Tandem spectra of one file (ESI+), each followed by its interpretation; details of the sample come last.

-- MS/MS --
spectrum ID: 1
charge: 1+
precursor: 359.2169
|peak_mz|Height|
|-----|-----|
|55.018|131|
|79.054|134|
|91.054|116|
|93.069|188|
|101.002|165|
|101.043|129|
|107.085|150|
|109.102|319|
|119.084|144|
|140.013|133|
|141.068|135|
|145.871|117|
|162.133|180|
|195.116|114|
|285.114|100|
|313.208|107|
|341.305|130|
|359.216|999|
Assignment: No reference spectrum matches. Formula: undetermined. Low-mass fragments fit 109.102 C8H13+, 107.085 C8H11+, 93.069 C7H9+, 91.054 C7H7+, 79.054 C6H7+, 55.018 C3H3O+. Often a marker: 91.054 (benzyl or tropylium); isomers are possible.

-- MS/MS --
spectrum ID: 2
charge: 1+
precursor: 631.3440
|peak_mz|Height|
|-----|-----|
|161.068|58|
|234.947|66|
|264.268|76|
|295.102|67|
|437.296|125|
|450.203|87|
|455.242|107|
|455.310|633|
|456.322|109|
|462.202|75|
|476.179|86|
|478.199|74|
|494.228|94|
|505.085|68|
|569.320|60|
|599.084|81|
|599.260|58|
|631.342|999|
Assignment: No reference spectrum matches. Formula: undetermined. Losses from the precursor: C6H8O6 to 455.310.

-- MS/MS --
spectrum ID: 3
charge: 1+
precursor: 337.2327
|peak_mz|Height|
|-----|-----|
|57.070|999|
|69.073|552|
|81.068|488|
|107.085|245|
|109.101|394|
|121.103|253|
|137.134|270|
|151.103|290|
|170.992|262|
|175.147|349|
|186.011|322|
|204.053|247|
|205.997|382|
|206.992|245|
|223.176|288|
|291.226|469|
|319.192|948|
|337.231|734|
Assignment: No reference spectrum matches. Formula: undetermined. Losses from the precursor: CH2O2 to 291.226. Low-mass fragments fit 109.101 C8H13+, 57.070 C4H9+.

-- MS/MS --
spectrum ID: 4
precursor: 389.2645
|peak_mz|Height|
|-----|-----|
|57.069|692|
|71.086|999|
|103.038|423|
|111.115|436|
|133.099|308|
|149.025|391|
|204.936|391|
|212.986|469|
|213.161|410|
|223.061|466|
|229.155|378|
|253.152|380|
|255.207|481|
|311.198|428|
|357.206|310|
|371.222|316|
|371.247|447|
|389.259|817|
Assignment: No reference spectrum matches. Formula candidates: C19H37N2O6+ (score 0.45, explains 57%). Low-mass fragments fit 103.038 C4H7O3+, 71.086 C5H11+, 57.069 C4H9+.

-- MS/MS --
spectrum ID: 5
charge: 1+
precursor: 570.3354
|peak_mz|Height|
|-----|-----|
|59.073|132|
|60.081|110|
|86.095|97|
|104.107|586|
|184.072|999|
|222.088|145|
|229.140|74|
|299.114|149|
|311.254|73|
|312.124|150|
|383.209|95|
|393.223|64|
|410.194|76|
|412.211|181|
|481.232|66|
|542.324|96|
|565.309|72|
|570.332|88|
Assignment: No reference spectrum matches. Formula: undetermined. Low-mass fragments fit 104.107 C5H14NO+, 86.095 C5H12N+, 60.081 C3H10N+. Often a marker: 104.107 (choline); isomers are possible.

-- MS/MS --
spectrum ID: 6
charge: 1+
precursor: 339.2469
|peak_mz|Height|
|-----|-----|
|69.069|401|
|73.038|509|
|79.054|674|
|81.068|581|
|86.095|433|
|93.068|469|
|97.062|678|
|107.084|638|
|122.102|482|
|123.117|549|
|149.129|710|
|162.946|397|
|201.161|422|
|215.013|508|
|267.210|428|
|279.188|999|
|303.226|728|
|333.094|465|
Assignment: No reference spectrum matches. Formula: undetermined. Losses from the precursor: 2 H2O to 303.226. Low-mass fragments fit 123.117 C9H15+, 79.054 C6H7+, 69.069 C5H9+.

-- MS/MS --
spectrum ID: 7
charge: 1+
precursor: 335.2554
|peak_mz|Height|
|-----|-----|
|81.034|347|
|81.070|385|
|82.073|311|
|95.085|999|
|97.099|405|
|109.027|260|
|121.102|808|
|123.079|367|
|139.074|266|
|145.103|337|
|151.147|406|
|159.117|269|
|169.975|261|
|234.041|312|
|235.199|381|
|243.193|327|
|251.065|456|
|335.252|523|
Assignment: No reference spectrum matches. Formula: undetermined. Low-mass fragments fit 121.102 C9H13+, 95.085 C7H11+, 81.070 C6H9+.

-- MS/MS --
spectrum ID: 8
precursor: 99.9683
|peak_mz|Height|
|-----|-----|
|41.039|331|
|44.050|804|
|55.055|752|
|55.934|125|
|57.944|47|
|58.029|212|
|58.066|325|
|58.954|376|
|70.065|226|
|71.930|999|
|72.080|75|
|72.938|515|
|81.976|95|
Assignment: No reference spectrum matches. Formula: undetermined.

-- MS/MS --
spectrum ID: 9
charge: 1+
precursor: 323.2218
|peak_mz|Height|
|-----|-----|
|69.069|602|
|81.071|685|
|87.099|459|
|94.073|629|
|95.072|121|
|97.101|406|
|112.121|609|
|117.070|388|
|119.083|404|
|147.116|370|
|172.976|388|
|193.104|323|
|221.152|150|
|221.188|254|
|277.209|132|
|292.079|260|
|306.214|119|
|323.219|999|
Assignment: Tentative composition C19H31O4+.

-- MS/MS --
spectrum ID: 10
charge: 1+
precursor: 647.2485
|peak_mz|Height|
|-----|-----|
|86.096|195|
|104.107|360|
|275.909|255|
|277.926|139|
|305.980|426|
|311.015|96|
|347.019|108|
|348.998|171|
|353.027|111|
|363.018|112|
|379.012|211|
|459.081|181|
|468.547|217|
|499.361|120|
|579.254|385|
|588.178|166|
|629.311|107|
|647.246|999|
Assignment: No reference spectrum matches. Formula: undetermined. Low-mass fragments fit 104.107 C5H14NO+, 86.096 C5H12N+. Often a marker: 104.107 (choline); isomers are possible.

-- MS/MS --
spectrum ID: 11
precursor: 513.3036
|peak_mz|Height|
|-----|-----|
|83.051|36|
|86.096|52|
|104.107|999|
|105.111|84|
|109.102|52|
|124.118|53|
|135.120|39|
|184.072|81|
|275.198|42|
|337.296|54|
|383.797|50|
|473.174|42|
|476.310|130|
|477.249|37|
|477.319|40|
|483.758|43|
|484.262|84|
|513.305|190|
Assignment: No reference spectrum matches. Formula: undetermined. Low-mass fragments fit 109.102 C8H13+, 104.107 C5H14NO+, 86.096 C5H12N+. Often a marker: 104.107 (choline); isomers are possible.

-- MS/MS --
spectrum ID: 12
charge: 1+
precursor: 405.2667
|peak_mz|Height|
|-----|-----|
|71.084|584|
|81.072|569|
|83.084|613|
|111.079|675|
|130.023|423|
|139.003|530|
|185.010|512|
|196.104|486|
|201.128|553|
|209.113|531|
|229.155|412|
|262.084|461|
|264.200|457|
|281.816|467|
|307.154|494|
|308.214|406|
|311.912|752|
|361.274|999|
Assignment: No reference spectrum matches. Formula: undetermined. Losses from the precursor: CO2 to 361.274.

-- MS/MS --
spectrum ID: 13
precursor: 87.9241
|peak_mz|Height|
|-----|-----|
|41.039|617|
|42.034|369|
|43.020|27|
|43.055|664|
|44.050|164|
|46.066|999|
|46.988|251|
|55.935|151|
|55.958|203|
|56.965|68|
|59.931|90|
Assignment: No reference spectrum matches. Formula: undetermined.

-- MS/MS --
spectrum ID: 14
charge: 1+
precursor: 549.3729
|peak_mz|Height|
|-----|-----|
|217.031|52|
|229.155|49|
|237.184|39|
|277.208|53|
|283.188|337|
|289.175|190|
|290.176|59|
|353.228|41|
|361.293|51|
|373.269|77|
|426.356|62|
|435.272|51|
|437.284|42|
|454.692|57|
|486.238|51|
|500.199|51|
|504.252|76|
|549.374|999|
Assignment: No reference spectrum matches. Formula candidates: C27H53N2O9+ (score 0.20, explains 73%).

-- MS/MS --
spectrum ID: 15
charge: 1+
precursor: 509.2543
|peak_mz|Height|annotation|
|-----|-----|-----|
|81.070|373|C6H9+|
|91.053|451|C7H7+|
|95.084|284||
|123.079|287||
|183.062|287||
|229.012|921||
|265.081|261||
|302.090|257||
|321.111|406|C20H17O4+|
|339.124|428|C20H19O5+|
|369.132|463|C21H21O6+|
|391.150|278||
|455.221|446|C30H31O4+|
|473.363|303||
|491.242|999|C30H35O6+|
|491.301|354||
|492.254|354|C30H36O6+•|
|509.256|439|precursor|
Assignment: Tentative composition C30H37O7+. Confidence 0.78.

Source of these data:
Sample origin: Homo sapiens
Acquired on: 6545 Q-TOF LC/MS
Study: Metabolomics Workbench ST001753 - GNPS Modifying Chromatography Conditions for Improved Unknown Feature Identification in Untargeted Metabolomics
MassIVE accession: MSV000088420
